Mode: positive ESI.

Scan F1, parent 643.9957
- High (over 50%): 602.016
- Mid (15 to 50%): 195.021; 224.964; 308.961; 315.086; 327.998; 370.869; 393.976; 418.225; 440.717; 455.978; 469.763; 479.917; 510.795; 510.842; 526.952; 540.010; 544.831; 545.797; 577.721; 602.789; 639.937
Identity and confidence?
Likely inorganic or metal-containing ion. tR 90 s.

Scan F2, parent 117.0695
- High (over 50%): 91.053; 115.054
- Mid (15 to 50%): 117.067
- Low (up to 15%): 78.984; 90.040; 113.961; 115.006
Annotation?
Composition C9H9+; not identified further. A better scan would help confirm this. tR 225 s.

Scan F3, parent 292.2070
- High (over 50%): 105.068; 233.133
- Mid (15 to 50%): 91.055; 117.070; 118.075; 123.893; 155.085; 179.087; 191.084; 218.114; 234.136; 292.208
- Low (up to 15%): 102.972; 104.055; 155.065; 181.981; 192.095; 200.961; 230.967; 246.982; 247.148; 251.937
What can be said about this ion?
Ion formula probably C21H26N+. tR 236 s.

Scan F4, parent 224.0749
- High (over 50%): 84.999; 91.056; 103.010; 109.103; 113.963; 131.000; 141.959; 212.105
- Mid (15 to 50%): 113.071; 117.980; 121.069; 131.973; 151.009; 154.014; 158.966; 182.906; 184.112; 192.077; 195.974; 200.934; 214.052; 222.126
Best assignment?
No annotation. tR 325 s.

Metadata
Mass spectrometer: maXis
Sample: run type: pooled QC; method: polar C18 reverse phase, positive ESI, maXis Q-ToF
Data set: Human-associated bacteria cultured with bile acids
Tags: bacteria, cultures, bile acids, anaerobes, LC-MS/MS, metabolomics
